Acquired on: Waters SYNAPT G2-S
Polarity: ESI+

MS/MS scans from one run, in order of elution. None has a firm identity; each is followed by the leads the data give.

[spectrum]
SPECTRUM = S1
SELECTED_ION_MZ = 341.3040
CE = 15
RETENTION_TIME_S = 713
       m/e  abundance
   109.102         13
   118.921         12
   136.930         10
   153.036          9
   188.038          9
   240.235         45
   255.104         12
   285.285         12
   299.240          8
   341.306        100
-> Best ion formula, uncertain: C21H41O3+.

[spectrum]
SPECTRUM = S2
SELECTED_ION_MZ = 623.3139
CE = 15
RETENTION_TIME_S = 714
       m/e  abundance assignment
   126.012          7
   203.051          8
   265.008         14 C6H11NaO8P+
   283.018        100 C6H13NaO9P+
   341.305         53 C21H41O3+
   443.245         19
   443.256         21 C21H41NaO6P+
   444.256         12
   461.260         13
   623.312         88 precursor
-> C27H53NaO12P+; most likely C27H53O12P as [M+Na]+. No structure assigned.

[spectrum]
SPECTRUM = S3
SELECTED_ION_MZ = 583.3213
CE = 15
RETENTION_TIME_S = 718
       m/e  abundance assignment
   109.102          5   C8H13+
   155.010         52 C3H8O5P+
   341.305        100 C21H41O3+
   342.301          7
   342.307         15
   421.267          4
   429.319          5 C24H45O6+
-> Likely the lipid LPI 18:0 (C27H53O12P, [M+H-H2O]+).

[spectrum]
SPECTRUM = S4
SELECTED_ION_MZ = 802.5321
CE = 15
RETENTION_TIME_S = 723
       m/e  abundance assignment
   184.074         38
   619.455         25
   619.470         75
   620.473         36
   621.481         39
   622.486          9
   743.461         39 C41H69NaO8P+
   744.461         27 C40H68NNaO8P+
   745.479         15 C41H71NaO8P+
   802.530        100 precursor
-> Ion formula C44H78NNaO8P+; adduct and structure open. Likely class: Glycerophospholipids.

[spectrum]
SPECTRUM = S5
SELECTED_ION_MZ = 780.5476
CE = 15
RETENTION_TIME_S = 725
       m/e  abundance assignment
   125.001          7
   184.073        100
   185.077          5
   575.503          7
   597.482         23
   598.485          8
   721.473         16 C39H71NaO8P+
   722.476          8
   780.547         61 precursor
-> Best ion formula, uncertain: C42H80NNaO8P+. Likely class: Glycerophospholipids.

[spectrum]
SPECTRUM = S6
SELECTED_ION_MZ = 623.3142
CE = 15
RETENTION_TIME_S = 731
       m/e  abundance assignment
   265.010         17
   283.018         86 C6H13NaO9P+
   341.303         56 C21H41O3+
   342.307         20
   443.245         12
   443.254         33 C21H41NaO6P+
   461.263         12 C21H43NaO7P+
   525.372         10
   605.310          8 C27H51NaO11P+
   623.314        100 precursor
-> C27H53NaO12P+; most likely C27H53O12P as [M+Na]+. No structure assigned. Likely class: Glycerophospholipids.

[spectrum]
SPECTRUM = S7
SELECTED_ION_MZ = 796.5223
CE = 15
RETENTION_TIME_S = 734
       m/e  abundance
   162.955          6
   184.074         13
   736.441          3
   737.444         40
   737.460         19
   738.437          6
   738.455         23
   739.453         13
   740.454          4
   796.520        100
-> Best ion formula, uncertain: C42H80KNO8P+. This ion alone may not settle the call.

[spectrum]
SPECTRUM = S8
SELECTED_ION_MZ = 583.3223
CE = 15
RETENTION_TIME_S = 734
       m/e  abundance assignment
   155.011         64 C3H8O5P+
   317.067          7
   341.304        100 C21H41O3+
   342.308         26
   429.322          5 C24H45O6+
-> Likely the lipid LPI 18:0 (C27H53O12P, [M+H-H2O]+).
